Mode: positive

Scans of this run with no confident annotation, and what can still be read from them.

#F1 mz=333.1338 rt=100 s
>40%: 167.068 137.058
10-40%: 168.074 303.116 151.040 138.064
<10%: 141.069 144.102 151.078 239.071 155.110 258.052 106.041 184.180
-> Composition C18H21O6+; not identified further. Much of the strong signal is not assigned to this ion.

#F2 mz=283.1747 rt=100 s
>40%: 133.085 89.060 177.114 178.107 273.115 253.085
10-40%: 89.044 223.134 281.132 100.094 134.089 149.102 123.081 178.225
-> [M+H]+ of C12H26O7; best candidate, uncertain: Hexaethylene glycol, OCCOCCOCCOCCOCCOCCO.

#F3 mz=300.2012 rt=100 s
>40%: 137.059 [C8H9O2+]
10-40%: 283.174 [C12H27O7+ (loss of NH3)] 133.086 [C6H13O3+] 89.060 [C4H9O2+]
<10%: 122.034 213.089 284.177 281.151 90.063 241.087 181.050 233.057 125.054 177.109
-> [M+NH4]+ of C12H26O7; best candidate, uncertain: Hexaethylene glycol, OCCOCCOCCOCCOCCOCCO. A better scan would help confirm this.
Ranked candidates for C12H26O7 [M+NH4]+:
Hexaethylene glycol, OCCOCCOCCOCCOCCOCCO, p=0.52
not listed, p=0.48

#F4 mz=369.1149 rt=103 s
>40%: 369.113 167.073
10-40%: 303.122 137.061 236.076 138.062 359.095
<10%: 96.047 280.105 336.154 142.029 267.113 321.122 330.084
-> Best ion formula, uncertain: C15H22NaO9+. A better scan would help confirm this.

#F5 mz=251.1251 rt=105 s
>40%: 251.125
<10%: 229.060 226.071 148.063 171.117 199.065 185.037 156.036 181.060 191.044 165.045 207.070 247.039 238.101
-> Best ion formula, uncertain: C12H20NaO4+. A better scan would help confirm this.

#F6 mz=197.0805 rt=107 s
>40%: 197.080 [C10H13O4+ precursor] 151.038 [C8H7O3+ (loss of C2H6O)]
10-40%: 179.071 [C10H11O3+ (loss of H2O)] 125.061 181.087 99.040
<10%: 151.073 153.089 174.042 106.999 126.056 152.040 182.088 103.026
-> Ion C10H13O4+, likely [M+H]+ of C10H12O4; structure open. Class: Organooxygen compounds. A better scan would help confirm this.
Ranked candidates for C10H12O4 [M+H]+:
beta-Hydroxypropiovanillone, COc1cc(C(=O)CCO)ccc1O, p=0.11
not listed, p=0.89

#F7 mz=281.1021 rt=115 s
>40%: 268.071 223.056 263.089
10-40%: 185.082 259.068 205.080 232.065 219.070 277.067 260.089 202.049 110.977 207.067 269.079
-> Best ion formula, uncertain: C14H17O6+. A better scan would help confirm this. Much of the strong signal is not assigned to this ion.

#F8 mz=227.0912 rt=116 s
>40%: 227.092 [C11H15O5+ precursor] 167.070 [C9H11O3+ (loss of C2H4O2)] 209.080 [C11H13O4+ (loss of H2O)] 178.061 [C10H10O3+•]
10-40%: 99.042 166.065 181.091 139.073 169.133 195.063 209.109 183.066 [C9H11O4+ (loss of C2H4O)] 179.062 210.083
-> Ion C11H15O5+, likely [M+H]+ of C11H14O5; structure open.

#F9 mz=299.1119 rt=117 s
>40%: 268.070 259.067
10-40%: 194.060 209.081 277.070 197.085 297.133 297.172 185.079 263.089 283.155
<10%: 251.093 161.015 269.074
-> Best ion formula, uncertain: C14H19O7+. Another ion of the same compound would help confirm this. Much of the strong signal is not assigned to this ion.

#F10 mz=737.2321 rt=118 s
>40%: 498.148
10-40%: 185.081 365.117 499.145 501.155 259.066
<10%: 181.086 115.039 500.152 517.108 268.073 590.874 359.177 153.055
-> Fragments with one fitting formula: 153.055 C8H9O3+, 115.039 C5H7O3+.

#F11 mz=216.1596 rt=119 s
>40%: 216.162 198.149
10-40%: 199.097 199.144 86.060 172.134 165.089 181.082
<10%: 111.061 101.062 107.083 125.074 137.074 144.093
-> Precursor loses H2O to 198.149. Fragments with one fitting formula: 86.060 C4H8NO+.

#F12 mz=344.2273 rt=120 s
>40%: 185.080 [C9H13O4+] 327.200 [C14H31O8+ (loss of NH3)]
10-40%: 181.086 [C10H13O3+] 121.028 [C7H5O2+] 153.054 [C8H9O3+] 133.086 [C6H13O3+] 89.060 [C4H9O2+] 154.064
<10%: 328.206 182.089 125.060 [C7H9O2+] 177.111 170.057 155.033
-> [M+NH4]+ of C14H30O8; best candidate, uncertain: heptaethylene glycol, OCCOCCOCCOCCOCCOCCOCCO. Class: Organooxygen compounds.
Ranked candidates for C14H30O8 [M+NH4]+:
heptaethylene glycol, OCCOCCOCCOCCOCCOCCOCCO, p=0.53
not listed, p=0.47

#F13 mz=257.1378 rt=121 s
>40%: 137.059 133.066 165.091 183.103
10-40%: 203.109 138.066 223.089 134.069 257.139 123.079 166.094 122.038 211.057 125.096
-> Best ion formula, uncertain: C13H21O5+.

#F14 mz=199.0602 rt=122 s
>40%: 155.070 [C8H11O3+ (loss of CO2)] 140.046 [C7H8O3+•] 199.060 [C9H11O5+ precursor]
10-40%: 173.080 123.044 [C7H7O2+ (loss of C2H4O3)] 95.050 181.046 125.023 [C6H5O3+ (loss of C3H6O2)] 155.108 156.077 183.059
<10%: 77.036 84.051 169.044
-> [M+H]+ of C9H10O5; best candidate, uncertain: Syringic acid, COc1cc(C(=O)O)cc(OC)c1O. Class: Benzene and substituted derivatives.
Ranked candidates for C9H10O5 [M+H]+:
Syringic acid, COc1cc(C(=O)O)cc(OC)c1O, p=0.58
3-Hydroxy-4,5-dimethoxybenzoic acid, COc1cc(C(=O)O)cc(O)c1OC, p=0.18
not listed, p=0.24

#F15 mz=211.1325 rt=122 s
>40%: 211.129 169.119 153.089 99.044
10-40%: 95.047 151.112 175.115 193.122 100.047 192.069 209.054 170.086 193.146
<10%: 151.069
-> Precursor loses H2O to 193.122, C2H4O2 to 151.112. Fragments with one fitting formula: 151.112 C10H15O+, 99.044 C5H7O2+.
